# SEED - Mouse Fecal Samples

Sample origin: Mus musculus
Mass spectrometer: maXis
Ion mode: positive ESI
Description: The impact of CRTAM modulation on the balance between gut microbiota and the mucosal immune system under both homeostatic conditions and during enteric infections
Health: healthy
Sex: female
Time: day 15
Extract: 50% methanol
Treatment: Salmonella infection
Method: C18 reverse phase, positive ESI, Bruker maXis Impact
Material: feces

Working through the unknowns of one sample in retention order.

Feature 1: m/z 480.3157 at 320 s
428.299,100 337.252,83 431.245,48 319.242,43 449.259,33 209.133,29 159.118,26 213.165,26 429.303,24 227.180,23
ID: Tentative composition C27H46NO4S+. This spectrum alone may not be enough to confirm it.
Peak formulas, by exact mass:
  159.118 = C12H15+
  209.133 = C16H17+
  213.165 = C16H21+
  227.180 = C17H23+
  319.242 = C24H31+
  337.252 = C24H33O+

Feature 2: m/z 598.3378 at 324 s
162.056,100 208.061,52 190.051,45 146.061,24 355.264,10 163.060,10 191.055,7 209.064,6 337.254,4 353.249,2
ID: Ranked ion formulas (unconfirmed): C34H48NO8+ (score 0.28, explains 87%).

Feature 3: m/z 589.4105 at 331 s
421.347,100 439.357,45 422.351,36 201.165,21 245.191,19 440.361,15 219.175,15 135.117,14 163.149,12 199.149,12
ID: Likely formula C35H56O7 ([M+H]+, ion C35H57O7+).
Peak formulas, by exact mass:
  135.117 = C10H15+
  163.149 = C12H19+
  199.149 = C15H19+
  201.165 = C15H21+
  219.175 = C15H23O+
  245.191 = C17H25O+
  421.347 = C30H45O+
  439.357 = C30H47O2+

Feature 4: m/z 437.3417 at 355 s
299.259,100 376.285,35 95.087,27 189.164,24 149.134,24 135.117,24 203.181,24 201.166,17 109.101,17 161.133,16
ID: Tentative composition C30H45O2+.
Peak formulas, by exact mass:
  95.087 = C7H11+
  109.101 = C8H13+
  135.117 = C10H15+
  149.134 = C11H17+
  161.133 = C12H17+
  189.164 = C14H21+
  201.166 = C15H21+
  203.181 = C15H23+

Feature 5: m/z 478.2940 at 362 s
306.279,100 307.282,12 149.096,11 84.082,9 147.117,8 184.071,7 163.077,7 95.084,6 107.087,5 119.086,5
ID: [M+H]+ of C23H44NO7P; a weak lead is GP-NAE 18:2, CCCCCC=CCC=CCCCCCCCC(=O)NCCOP(=O)(O)OCC(O)CO or something close to it. Likely class: Glycerophospholipids.
Peak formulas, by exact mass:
  84.082 = C5H10N+
  107.087 = C8H11+
  119.086 = C9H11+
  147.117 = C11H15+
  149.096 = C10H13O+
  163.077 = C10H11O2+
  306.279 = C20H36NO+
Chance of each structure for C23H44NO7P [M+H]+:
  GP-NAE 18:2, CCCCCC=CCC=CCCCCCCCC(=O)NCCOP(=O)(O)OCC(O)CO (0.52)
  CCCCCC=CCC=CCCCCCCCC(=O)C(CN)OP(=O)(O)OCC(O)CO (0.04)
  none of these (0.44)

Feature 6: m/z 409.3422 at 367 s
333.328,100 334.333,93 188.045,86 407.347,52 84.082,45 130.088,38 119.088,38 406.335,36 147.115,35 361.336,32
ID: Likely formula C24H44N2O3 ([M+H]+, ion C24H45N2O3+). Likely class: Carboxylic acids and derivatives. A better scan would help confirm this.
Peak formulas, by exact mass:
  84.082 = C5H10N+
  130.088 = C6H12NO2+
  333.328 = C22H41N2+ (C2H4O3 lost)

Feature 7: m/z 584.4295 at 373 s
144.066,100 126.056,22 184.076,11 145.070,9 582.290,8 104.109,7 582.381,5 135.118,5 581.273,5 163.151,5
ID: Fragments with one fitting formula: 144.066 C6H10NO3+, 135.118 C10H15+, 104.109 C5H14NO+.

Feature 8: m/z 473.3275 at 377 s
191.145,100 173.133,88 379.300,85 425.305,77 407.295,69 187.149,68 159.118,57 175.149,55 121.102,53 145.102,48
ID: Tentative composition C29H45O5+.
Peak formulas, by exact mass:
  121.102 = C9H13+
  145.102 = C11H13+
  159.118 = C12H15+
  173.133 = C13H17+
  175.149 = C13H19+
  187.149 = C14H19+
  191.145 = C13H19O+
  379.300 = C27H39O+ (C2H6O4 lost)
  407.295 = C28H39O2+ (CH6O3 lost)
  425.305 = C28H41O3+ (CH4O2 lost)

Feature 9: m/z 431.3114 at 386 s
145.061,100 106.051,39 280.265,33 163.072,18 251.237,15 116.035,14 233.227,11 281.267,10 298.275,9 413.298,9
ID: [M+H]+ of C22H42N2O6; a weak lead is N-3-hydroxy-13-methyl-hexadecanoyl glycyl-serine, CC(C)CCCCCCCCCCCC(O)CC(=O)NCC(=O)NC(CO)C(=O)O or something close to it. Likely class: Carboxylic acids and derivatives.
Peak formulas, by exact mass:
  106.051 = C3H8NO3+
  116.035 = C4H6NO3+
  145.061 = C5H9N2O3+
  163.072 = C5H11N2O4+
  233.227 = C17H29+
  251.237 = C17H31O+
  280.265 = C18H34NO+
  298.275 = C18H36NO2+
Chance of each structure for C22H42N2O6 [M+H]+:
  N-3-hydroxy-13-methyl-hexadecanoyl glycyl-serine, CC(C)CCCCCCCCCCCC(O)CC(=O)NCC(=O)NC(CO)C(=O)O (0.64)
  CCCCCCCCCCCCCCC(O)CC(=O)NCC(=O)NC(CO)C(=O)O (in silico) (0.04)
  none of these (0.32)

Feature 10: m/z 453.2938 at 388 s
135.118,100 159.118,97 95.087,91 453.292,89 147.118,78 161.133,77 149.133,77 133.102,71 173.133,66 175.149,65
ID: Fragments with one fitting formula: 161.133 C12H17+, 159.118 C12H15+, 147.118 C11H15+, 135.118 C10H15+, 133.102 C10H13+, 95.087 C7H11+.

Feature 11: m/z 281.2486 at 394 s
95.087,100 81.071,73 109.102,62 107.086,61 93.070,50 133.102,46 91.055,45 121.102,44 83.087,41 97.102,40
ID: A weak lead: FA 18:1;O, C18H34O3, [M+H-H2O]+.
Peak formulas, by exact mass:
  81.071 = C6H9+
  83.087 = C6H11+
  91.055 = C7H7+
  93.070 = C7H9+
  95.087 = C7H11+
  97.102 = C7H13+
  107.086 = C8H11+
  109.102 = C8H13+
  121.102 = C9H13+
  133.102 = C10H13+

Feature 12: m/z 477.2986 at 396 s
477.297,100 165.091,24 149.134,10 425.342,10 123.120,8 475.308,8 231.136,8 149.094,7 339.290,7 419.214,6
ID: Fragments with one fitting formula: 149.134 C11H17+.

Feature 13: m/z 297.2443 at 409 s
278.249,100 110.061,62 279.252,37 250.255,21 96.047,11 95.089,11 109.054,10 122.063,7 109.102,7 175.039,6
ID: The ion is C18H33O3+. A better scan would help confirm this. Some main peaks are unassigned, so the spectrum may be mixed.

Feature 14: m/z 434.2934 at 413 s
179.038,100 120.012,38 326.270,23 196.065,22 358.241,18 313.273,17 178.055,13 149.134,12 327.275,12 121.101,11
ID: [M+H]+ of C22H43NO5S; a weak lead is CCCCCCCCCCCCCCCC(=O)NC(CSCC(O)CO)C(=O)O or something close to it. Likely class: Carboxylic acids and derivatives.
Peak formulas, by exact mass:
  120.012 = C3H6NO2S+
  121.101 = C9H13+
  149.134 = C11H17+
  178.055 = C6H12NO3S+
  179.038 = C6H11O4S+
  196.065 = C6H14NO4S+
  313.273 = C19H37O3+
  326.270 = C19H36NO3+
  327.275 = C20H39OS+
  358.241 = C19H36NO3S+ (C3H8O2 lost)
Chance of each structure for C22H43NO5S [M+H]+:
  CCCCCCCCCCCCCCCC(=O)NC(CSCC(O)CO)C(=O)O (0.64)
  CCCCCCCCCCCCCCCC(=O)NC(CSC(CO)CO)C(=O)O (0.05)
  none of these (0.31)

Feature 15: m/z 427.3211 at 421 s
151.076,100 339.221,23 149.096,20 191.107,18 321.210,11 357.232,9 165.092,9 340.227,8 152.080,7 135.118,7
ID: Tentative composition C28H43O3+. Likely class: Prenol lipids.
Peak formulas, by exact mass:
  135.118 = C10H15+
  149.096 = C10H13O+
  151.076 = C9H11O2+
  165.092 = C10H13O2+
  191.107 = C12H15O2+
Chance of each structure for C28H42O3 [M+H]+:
  13'-Hydroxy-gamma-tocotrienol, CC(=CCCC(C)=CCCC(C)=CCCC1(C)CCc2cc(O)c(C)c(C)c2O1)CO (0.30)
  none of these (0.70)

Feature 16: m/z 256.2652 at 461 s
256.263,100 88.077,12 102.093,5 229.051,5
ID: Likely formula C16H33NO ([M+H]+, ion C16H34NO+).
Peak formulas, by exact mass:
  88.077 = C4H10NO+
  102.093 = C5H12NO+
  256.263 = C16H34NO+ (precursor)
Chance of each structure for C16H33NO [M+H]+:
  Palmitamide, CCCCCCCCCCCCCCCC(N)=O (0.32)
  4-Dodecylmorpholine, CCCCCCCCCCCCN1CCOCC1 (0.08)
  N-(12-methyltridecyl)acetamide, CC(=O)NCCCCCCCCCCCC(C)C (0.07)
  none of these (0.53)

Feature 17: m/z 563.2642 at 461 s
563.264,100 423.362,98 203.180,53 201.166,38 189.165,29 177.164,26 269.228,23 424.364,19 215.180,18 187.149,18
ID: No annotation.

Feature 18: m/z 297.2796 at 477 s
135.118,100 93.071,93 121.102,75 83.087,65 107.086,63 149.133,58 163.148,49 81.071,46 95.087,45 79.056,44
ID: A weak lead: FA 18:1 methyl ester, C19H36O2, [M+H]+.
Peak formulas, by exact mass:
  79.056 = C6H7+
  81.071 = C6H9+
  83.087 = C6H11+
  93.071 = C7H9+
  95.087 = C7H11+
  107.086 = C8H11+
  121.102 = C9H13+
  135.118 = C10H15+
  149.133 = C11H17+

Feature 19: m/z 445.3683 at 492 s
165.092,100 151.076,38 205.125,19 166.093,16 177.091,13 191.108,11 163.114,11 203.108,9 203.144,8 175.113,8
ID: Tentative composition C29H49O3+. This spectrum alone may not be enough to confirm it.
Peak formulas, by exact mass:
  151.076 = C9H11O2+
  163.114 = C11H15O+
  165.092 = C10H13O2+
  175.113 = C12H15O+
  177.091 = C11H13O2+
  191.108 = C12H15O2+
  203.108 = C13H15O2+
  203.144 = C14H19O+
  205.125 = C13H17O2+

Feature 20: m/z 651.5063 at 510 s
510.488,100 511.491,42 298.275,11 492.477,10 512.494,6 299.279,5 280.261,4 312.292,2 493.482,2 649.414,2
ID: A weak lead: PE-Cer 32:0;O3, C34H71N2O7P, [M+H]+.
Peak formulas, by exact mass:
  298.275 = C18H36NO2+
  492.477 = C32H62NO2+
  510.488 = C32H64NO3+

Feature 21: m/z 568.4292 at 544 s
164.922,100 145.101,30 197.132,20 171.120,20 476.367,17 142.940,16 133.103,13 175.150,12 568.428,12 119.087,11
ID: Fragments with one fitting formula: 133.103 C10H13+, 119.087 C9H11+.

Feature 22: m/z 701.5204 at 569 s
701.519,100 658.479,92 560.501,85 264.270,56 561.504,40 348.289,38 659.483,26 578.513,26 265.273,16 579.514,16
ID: Likely formula C36H75N2O7P ([M+Na]+, ion C36H75N2NaO7P+). Likely class: Organic phosphoric acids and derivatives. A better scan would help confirm this.
Peak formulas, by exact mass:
  264.270 = C18H34N+
  560.501 = C34H67NNaO3+
  578.513 = C34H69NNaO4+
  658.479 = C34H70NNaO7P+ (C2H5N lost)
  701.519 = C36H75N2NaO7P+ (precursor)

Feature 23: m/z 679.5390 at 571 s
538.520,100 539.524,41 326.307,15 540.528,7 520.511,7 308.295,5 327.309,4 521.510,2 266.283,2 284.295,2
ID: A weak lead: PE-Cer 34:0;O3, C36H75N2O7P, [M+H]+.
Peak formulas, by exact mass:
  308.295 = C20H38NO+
  326.307 = C20H40NO2+
  520.511 = C34H66NO2+
  538.520 = C34H68NO3+

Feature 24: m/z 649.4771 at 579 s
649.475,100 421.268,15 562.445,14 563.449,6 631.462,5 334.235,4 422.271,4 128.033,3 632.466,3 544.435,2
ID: Likely formula C35H66N2O7 ([M+Na]+, ion C35H66N2NaO7+). Likely class: Carboxylic acids and derivatives.
Peak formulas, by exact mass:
  128.033 = C3H7NNaO3+
  334.235 = C18H33NNaO3+
  421.268 = C21H38N2NaO5+
  562.445 = C32H61NNaO5+ (C3H5NO2 lost)
  649.475 = C35H66N2NaO7+ (precursor)
Chance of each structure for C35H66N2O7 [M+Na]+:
  NAGlySer 14:0/16:0, CCCCCCCCCCCCCC(=O)OC(CCCCCCCC)CCCCCCC(=O)NCC(=O)NC(CO)C(=O)O (0.15)
  CC(C)CCCCCCCCCCC(=O)OC(CCCCCCCCCCC(C)C)CC(=O)NCC(=O)NC(CO)C(=O)O (in silico) (0.07)
  CCCCCCCCCCCCCC(=O)OC(CCCCCCCCCCCCC)CC(=O)NCC(=O)NC(CO)C(=O)O (in silico) (0.05)
  none of these (0.73)

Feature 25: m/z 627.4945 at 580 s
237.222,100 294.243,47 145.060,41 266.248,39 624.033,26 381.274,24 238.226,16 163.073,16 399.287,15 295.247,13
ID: [M+H]+ of C35H66N2O7; a weak lead is CCCCCCCCCCC(=O)OC(CCCCCCCCCC)CCCCCCCC(=O)NCC(=O)NC(CO)C(=O)O or something close to it. Likely class: Carboxylic acids and derivatives. Another ion of the same compound would help confirm this.
Peak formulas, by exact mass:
  163.073 = C5H11N2O4+
  237.222 = C16H29O+
  266.248 = C17H32NO+
  294.243 = C18H32NO2+
  399.287 = C21H39N2O5+

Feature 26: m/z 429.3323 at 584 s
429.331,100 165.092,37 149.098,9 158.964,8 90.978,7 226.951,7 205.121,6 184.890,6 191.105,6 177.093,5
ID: Ranked ion formulas (unconfirmed): C23H45N2O5+ (score 0.27, explains 61%).

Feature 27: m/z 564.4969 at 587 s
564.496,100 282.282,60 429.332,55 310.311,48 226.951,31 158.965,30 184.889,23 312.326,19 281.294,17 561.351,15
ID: The ion is C33H67NNaO4+. Another ion of the same compound would help confirm this.

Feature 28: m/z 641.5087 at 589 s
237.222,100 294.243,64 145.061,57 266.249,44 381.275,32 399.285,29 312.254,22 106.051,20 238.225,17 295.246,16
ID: Likely formula C36H68N2O7 ([M+H]+, ion C36H69N2O7+). Likely class: Carboxylic acids and derivatives.
Peak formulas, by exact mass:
  106.051 = C3H8NO3+
  145.061 = C5H9N2O3+
  237.222 = C16H29O+
  266.249 = C17H32NO+
  294.243 = C18H32NO2+
  312.254 = C18H34NO3+
  399.285 = C21H39N2O5+
Chance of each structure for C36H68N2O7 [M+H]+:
  Topostin D (D640), CCCCCCCCCCCCCC(CC(=O)NCC(=O)NC(CO)C(=O)O)OC(=O)CCCCCCCCCCCC(C)C (0.21)
  CC(C)CCCCCCCCCCCC(=O)OC(CCCCCCCCCCC(C)C)CC(=O)NCC(=O)NC(CO)C(=O)O (0.20)
  NAGlySer 15:0/16:0, CCCCCCCCCCCCCCC(=O)OC(CCCCCCCC)CCCCCCC(=O)NCC(=O)NC(CO)C(=O)O (0.13)
  none of these (0.46)

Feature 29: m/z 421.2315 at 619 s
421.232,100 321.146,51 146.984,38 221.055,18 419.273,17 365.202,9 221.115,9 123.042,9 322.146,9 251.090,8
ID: [M+Na]+ of C18H39O7P; best candidate, uncertain: Tri(butoxyethyl)phosphate, CCCCOCCOP(=O)(OCCOCCCC)OCCOCCCC. Likely class: Organic phosphoric acids and derivatives.
Peak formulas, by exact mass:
  221.055 = C6H15NaO5P+
  321.146 = C12H27NaO6P+
  421.232 = C18H39NaO7P+ (precursor)
Chance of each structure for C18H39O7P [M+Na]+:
  Tri(butoxyethyl)phosphate, CCCCOCCOP(=O)(OCCOCCCC)OCCOCCCC (0.71)
  none of these (0.29)

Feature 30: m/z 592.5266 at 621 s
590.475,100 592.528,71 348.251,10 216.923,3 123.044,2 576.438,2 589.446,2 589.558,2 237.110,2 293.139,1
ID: Tentative composition C35H71NNaO4+. Another ion of the same compound would help confirm this.
